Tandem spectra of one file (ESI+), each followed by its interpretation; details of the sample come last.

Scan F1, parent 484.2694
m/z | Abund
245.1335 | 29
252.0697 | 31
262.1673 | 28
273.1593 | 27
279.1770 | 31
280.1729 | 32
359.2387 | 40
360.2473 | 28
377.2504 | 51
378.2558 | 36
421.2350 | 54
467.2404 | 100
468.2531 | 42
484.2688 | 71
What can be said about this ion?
Tentative composition C28H38NO6+. A better scan would help confirm this. It comes off at 340 s.
Assigned peaks: 484.2688 C28H38NO6+ (precursor); 467.2404 C28H35O6+ loss of NH3; 421.2350 C27H33O4+ loss of CH5NO2; 377.2504 C26H33O2+; 359.2387 C26H31O+; 280.1729 C12H26NO6+; 245.1335 C19H17+

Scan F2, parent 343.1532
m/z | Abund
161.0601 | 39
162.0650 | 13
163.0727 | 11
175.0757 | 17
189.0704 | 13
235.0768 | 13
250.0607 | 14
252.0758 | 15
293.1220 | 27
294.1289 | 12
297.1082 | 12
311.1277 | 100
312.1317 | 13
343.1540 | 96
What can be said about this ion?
Tentative composition C20H23O5+. It comes off at 340 s.
Assigned peaks: 343.1540 C20H23O5+ (precursor); 311.1277 C19H19O4+ loss of CH4O; 175.0757 C11H11O2+; 161.0601 C10H9O2+

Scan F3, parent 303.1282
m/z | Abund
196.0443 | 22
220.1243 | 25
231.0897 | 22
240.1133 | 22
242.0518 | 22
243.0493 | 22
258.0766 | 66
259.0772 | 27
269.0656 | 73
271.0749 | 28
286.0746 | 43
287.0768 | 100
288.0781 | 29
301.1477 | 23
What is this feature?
No confident formula. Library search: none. It comes off at 340 s.

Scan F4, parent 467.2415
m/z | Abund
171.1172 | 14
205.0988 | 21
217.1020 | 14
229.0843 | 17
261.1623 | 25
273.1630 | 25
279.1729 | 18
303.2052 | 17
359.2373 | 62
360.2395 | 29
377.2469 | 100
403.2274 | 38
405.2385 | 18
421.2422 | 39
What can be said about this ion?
Tentative composition C28H35O6+. It comes off at 340 s.
Assigned peaks: 405.2385 C27H33O3+ loss of CH2O3; 403.2274 C27H31O3+ loss of CH2O2 + H2O; 377.2469 C26H33O2+ loss of C2H2O4; 359.2373 C26H31O+; 279.1729 C20H23O+; 273.1630 C21H21+; 261.1623 C20H21+; 229.0843 C14H13O3+; 217.1020 C17H13+; 171.1172 C13H15+

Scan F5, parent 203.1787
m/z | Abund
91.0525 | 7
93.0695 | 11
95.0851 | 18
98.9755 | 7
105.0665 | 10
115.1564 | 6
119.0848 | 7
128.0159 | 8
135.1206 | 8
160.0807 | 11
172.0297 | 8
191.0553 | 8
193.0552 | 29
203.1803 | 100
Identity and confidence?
Tentative composition C15H23+. It comes off at 341 s.

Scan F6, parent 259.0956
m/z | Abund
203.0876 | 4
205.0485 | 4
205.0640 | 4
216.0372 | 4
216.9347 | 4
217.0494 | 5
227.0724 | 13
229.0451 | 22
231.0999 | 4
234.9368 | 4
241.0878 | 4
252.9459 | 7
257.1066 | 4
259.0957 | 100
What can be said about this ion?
Tentative composition C15H15O4+. It comes off at 343 s.

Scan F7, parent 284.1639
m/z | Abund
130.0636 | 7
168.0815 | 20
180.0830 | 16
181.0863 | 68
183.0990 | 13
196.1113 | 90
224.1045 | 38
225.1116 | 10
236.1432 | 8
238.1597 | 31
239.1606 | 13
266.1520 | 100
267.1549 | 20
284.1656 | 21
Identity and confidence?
Likely formula C18H21NO2 ([M+H]+, ion C18H22NO2+). A better scan would help confirm this. It comes off at 344 s.
Assigned peaks: 284.1656 C18H22NO2+ (precursor); 266.1520 C18H20NO+ loss of H2O; 238.1597 C17H20N+ loss of CH2O2; 236.1432 C17H18N+ loss of CH4O2; 196.1113 C14H14N+ loss of C4H8O2; 168.0815 C12H10N+; 130.0636 C9H8N+

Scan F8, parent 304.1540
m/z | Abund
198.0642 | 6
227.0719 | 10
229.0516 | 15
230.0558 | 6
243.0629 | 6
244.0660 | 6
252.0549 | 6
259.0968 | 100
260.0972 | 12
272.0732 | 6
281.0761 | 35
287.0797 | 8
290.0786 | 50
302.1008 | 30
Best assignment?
Tentative composition C17H22NO4+. Much of the strong signal is not assigned to this ion. It comes off at 345 s.

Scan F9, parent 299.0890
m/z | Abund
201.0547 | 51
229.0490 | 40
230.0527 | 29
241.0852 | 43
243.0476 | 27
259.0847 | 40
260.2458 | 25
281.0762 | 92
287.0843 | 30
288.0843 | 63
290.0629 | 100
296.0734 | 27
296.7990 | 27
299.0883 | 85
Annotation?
Tentative composition C15H16NaO5+. A better scan would help confirm this. Much of the strong signal is not assigned to this ion. It comes off at 346 s.

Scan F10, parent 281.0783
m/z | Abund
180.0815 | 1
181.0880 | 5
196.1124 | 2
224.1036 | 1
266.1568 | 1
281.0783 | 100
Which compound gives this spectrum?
Tentative composition C15H14NaO4+. A better scan would help confirm this. It comes off at 348 s.

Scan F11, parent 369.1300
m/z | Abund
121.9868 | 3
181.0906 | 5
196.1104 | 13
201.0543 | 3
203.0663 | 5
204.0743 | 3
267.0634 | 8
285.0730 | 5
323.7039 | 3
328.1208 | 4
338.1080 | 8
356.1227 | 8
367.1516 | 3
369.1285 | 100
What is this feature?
Composition C19H22NaO6+; not identified further. A better scan would help confirm this. It comes off at 352 s.

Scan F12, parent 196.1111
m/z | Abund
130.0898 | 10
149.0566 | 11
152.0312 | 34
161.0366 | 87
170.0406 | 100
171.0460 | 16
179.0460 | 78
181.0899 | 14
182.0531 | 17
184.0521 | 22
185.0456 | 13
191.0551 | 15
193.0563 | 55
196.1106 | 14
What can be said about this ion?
Composition C14H14N+; not identified further. A better scan would help confirm this. Much of the strong signal is not assigned to this ion. It comes off at 353 s.

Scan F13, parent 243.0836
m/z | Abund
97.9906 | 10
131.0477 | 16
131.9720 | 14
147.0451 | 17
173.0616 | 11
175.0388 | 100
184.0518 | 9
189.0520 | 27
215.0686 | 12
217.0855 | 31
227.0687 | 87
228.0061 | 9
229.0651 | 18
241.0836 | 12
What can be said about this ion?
Neutral losses: 3 H2O to 189.0520. No confident formula. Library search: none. It comes off at 355 s.

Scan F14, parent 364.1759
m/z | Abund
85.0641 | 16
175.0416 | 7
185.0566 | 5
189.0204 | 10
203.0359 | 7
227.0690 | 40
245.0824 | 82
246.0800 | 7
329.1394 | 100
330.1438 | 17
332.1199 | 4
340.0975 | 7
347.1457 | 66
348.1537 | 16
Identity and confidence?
[M+NH4]+ of C19H22O6; a weak lead is CC(C)CC(=O)OC1C(O)c2c(ccc3ccc(=O)oc23)OC1(C)C or something close to it. Likely class: Coumarins and derivatives. It comes off at 357 s.
Ranked candidates for C19H22O6 [M+NH4]+: 0.34 CC(C)CC(=O)OC1C(O)c2c(ccc3ccc(=O)oc23)OC1(C)C; 0.08 CC(C)CC(=O)OC1c2c(ccc3ccc(=O)oc23)OC(C)(C)C1O; 0.06 CCC(C)C(=O)OC1C(O)c2c(ccc3ccc(=O)oc23)OC1(C)C; 0.03 CCC(C)C(=O)OC1c2c(ccc3ccc(=O)oc23)OC(C)(C)C1O; 0.49 none of these
Assigned peaks: 347.1457 C19H23O6+ loss of NH3; 329.1394 C19H21O5+ loss of H2O + NH3; 245.0824 C14H13O4+; 85.0641 C5H9O+

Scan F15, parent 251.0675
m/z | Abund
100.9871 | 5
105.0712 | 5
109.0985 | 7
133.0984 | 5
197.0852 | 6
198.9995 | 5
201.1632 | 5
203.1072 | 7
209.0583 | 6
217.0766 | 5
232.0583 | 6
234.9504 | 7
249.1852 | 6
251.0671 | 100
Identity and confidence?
Tentative composition C14H12NaO3+. Possibly formed in the source. It comes off at 358 s.

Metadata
Source: Citrus sinensis
Instrument: maXis 4G
Preparation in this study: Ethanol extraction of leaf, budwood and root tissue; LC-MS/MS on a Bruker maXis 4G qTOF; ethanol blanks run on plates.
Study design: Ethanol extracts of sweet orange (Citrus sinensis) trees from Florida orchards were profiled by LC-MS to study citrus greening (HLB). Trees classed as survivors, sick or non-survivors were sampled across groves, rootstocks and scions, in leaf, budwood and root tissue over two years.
Sample metadata: disease rating: 1.5; health: Survivor; material: Roots; strain: Hamlin scion; genotype: rootstock Swingle; extract: ethanol; setting: orchard grove
Dataset: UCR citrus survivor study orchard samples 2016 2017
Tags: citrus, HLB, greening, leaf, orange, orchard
